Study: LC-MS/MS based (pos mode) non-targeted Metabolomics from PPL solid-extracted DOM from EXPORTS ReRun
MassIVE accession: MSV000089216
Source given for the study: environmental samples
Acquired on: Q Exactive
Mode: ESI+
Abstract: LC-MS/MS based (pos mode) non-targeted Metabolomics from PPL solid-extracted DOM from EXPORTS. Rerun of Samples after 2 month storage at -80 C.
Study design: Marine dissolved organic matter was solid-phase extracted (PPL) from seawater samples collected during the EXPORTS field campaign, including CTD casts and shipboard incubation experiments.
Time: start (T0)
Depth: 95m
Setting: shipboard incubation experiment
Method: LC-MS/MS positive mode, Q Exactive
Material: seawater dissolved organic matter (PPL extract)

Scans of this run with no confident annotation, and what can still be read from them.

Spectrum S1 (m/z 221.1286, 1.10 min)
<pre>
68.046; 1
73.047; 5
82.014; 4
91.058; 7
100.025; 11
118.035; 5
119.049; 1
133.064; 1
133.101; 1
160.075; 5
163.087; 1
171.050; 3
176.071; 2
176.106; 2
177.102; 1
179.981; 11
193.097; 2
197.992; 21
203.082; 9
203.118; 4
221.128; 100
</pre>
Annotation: Tentative composition C12H17N2O2+.

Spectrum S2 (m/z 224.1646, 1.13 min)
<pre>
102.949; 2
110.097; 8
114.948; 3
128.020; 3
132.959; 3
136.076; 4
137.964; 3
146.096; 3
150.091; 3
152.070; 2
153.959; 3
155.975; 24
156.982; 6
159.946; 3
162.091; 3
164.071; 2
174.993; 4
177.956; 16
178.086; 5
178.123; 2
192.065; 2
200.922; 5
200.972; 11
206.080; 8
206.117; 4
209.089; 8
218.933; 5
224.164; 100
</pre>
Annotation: Tentative composition C13H22NO2+. A better scan would help confirm this.

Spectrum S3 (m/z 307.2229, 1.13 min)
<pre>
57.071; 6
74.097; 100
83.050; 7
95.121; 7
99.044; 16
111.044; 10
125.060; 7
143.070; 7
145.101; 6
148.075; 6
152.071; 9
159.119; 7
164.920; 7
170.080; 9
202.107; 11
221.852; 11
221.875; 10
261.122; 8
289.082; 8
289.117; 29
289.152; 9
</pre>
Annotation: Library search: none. No formula scored well. Small ions: 99.044 C5H7O2+, 83.050 C5H7O+, 74.097 C4H12N+.

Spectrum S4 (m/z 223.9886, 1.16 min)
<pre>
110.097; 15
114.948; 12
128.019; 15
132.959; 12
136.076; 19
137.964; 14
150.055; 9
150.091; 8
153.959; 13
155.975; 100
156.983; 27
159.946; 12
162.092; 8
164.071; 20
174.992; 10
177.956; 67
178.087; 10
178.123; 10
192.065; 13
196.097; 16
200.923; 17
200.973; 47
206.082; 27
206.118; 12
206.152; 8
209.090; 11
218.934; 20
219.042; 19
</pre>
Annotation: Reads as inorganic or metal-containing ion.

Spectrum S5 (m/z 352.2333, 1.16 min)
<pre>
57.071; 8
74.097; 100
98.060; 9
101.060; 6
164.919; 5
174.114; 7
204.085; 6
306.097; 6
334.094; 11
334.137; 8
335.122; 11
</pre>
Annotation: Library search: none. Candidate ion formulas, none certain: C16H34NO7+ 0.50. Assuming C16H34NO7+: fragment formulas: 174.114 C8H16NO3+, 101.060 C5H9O2+, 57.071 C4H9+.

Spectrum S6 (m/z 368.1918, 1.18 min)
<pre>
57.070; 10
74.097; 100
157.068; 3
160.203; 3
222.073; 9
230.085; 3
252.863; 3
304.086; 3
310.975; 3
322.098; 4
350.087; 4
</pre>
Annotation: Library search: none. Candidate ion formulas, none certain: C15H30NO9+ 0.53. Small ions: 74.097 C4H12N+, 57.070 C4H9+.

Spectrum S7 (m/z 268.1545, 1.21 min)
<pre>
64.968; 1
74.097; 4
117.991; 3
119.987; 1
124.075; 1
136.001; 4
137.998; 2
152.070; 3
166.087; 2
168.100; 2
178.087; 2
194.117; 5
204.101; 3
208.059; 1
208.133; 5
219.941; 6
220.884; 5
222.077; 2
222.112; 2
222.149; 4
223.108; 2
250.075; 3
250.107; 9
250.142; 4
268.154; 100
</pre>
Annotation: Tentative composition C14H22NO4+.

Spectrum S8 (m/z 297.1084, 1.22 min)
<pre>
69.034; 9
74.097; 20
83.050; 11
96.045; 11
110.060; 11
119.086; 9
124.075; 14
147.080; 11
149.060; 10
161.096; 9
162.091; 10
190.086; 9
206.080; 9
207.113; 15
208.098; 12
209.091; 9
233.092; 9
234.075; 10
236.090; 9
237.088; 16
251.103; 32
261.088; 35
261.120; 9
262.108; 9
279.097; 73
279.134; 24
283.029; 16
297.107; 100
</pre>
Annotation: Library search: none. No formula scored well. Mass differences fit 2 H2O to 261.088, CH2O2 to 251.103, C2H4O2 to 237.088, CH2O2 + H2O to 233.092. Small ions: 162.091 C10H12NO+, 119.086 C9H11+, 110.060 C6H8NO+, 83.050 C5H7O+, 74.097 C4H12N+.
